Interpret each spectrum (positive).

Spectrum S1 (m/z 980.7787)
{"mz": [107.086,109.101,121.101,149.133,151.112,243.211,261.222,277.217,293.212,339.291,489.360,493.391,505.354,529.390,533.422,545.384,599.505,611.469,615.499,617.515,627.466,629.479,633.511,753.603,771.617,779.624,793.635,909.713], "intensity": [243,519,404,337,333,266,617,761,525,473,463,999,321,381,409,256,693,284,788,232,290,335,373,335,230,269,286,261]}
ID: Low-mass fragments fit 151.112 C10H15O+, 149.133 C11H17+, 109.101 C8H13+, 107.086 C8H11+. Elutes at 369 s. Collision energy 35.

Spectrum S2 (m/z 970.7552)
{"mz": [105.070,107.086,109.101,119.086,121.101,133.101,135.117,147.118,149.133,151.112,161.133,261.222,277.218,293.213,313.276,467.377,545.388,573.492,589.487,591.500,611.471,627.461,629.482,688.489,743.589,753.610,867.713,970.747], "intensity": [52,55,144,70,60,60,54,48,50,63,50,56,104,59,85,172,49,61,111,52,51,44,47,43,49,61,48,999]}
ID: Low-mass fragments fit 161.133 C12H17+, 151.112 C10H15O+, 149.133 C11H17+, 147.118 C11H15+, 133.101 C10H13+, 119.086 C9H11+, 109.101 C8H13+, 107.086 C8H11+, 105.070 C8H9+. Elutes at 366 s. Collision energy 35.

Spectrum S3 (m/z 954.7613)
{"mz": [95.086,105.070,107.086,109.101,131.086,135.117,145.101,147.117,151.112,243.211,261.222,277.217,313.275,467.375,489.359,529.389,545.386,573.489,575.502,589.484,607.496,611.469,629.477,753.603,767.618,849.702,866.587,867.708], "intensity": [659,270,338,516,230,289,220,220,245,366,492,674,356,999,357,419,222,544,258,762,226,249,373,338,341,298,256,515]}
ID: Low-mass fragments fit 151.112 C10H15O+, 147.117 C11H15+, 145.101 C11H13+, 131.086 C10H11+, 109.101 C8H13+, 107.086 C8H11+, 105.070 C8H9+, 95.086 C7H11+. Elutes at 365 s. Collision energy 35.

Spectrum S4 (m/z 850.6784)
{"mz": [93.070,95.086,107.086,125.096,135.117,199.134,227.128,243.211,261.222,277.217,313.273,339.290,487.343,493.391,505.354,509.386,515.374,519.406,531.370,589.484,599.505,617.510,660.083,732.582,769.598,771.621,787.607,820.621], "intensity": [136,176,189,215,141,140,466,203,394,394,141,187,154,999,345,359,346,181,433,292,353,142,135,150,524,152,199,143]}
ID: Low-mass fragments fit 125.096 C8H13O+, 107.086 C8H11+, 95.086 C7H11+, 93.070 C7H9+. Elutes at 367 s. Collision energy 35.

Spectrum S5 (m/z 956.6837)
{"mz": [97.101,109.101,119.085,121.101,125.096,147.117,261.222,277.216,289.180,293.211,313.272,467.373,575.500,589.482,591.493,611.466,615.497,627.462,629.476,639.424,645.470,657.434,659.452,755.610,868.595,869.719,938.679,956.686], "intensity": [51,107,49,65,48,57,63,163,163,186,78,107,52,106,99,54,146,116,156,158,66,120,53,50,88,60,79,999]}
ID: Low-mass fragments fit 147.117 C11H15+, 119.085 C9H11+, 109.101 C8H13+, 97.101 C7H13+. Elutes at 369 s. Collision energy 35.

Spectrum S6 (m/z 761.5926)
{"mz": [89.060,107.086,109.101,125.097,133.086,135.117,173.133,177.112,227.128,243.211,245.139,247.272,258.054,261.222,305.152,313.275,327.658,329.239,346.192,467.373,472.483,483.370,487.343,505.355,548.337,573.489,589.482,743.585], "intensity": [493,200,315,253,449,183,199,371,822,357,340,183,170,997,175,217,187,186,181,296,238,534,385,999,315,481,255,799], "ion": ["","C8H11+","C8H13+","C8H13O+","","","C13H17+","","C12H19O4+","C18H27+","C12H21O5+","","","C18H29O+","","C19H37O3+","","","","","","C28H51O6+","","","","C37H65O4+","",""]}
ID: Best ion formula, uncertain: C44H82NaO8+. This spectrum alone may not be enough to confirm it. Elutes at 366 s. Collision energy 35.

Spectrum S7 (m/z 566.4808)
{"mz": [78.900,90.023,134.932,181.050,311.296,318.074,328.956,390.059,396.183,422.224,465.359], "intensity": [207,242,228,518,449,244,236,216,216,215,999], "ion": ["","","","C9H9O4+","C20H39O2+","","","","","","C28H49O5+"]}
ID: Likely formula C34H60O5 ([M+NH4]+, ion C34H64NO5+). This scan alone may not settle the call. Elutes at 365 s. Collision energy 35.

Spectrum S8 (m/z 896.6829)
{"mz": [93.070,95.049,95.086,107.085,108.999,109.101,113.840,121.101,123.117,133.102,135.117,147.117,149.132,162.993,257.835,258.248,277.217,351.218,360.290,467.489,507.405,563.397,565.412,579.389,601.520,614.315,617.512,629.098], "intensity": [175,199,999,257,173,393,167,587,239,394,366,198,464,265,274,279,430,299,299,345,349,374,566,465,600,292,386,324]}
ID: Low-mass fragments fit 149.132 C11H17+, 147.117 C11H15+, 133.102 C10H13+, 123.117 C9H15+, 109.101 C8H13+, 107.085 C8H11+, 95.086 C7H11+, 95.049 C6H7O+, 93.070 C7H9+. Elutes at 368 s. Collision energy 35.

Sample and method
Organism or sample type: Homo sapiens
Acquired on: Obitrap ID-X Tribrid
Study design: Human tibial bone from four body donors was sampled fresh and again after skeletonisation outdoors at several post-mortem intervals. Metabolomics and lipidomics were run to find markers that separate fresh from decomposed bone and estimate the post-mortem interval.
Sample metadata: clinical group: deceased body donor; time: 2-10 days (fresh, pre-placement); material: tibial bone; method: reversed-phase C18, positive ESI, lipidomics; decomposition stage: Fresh
Project: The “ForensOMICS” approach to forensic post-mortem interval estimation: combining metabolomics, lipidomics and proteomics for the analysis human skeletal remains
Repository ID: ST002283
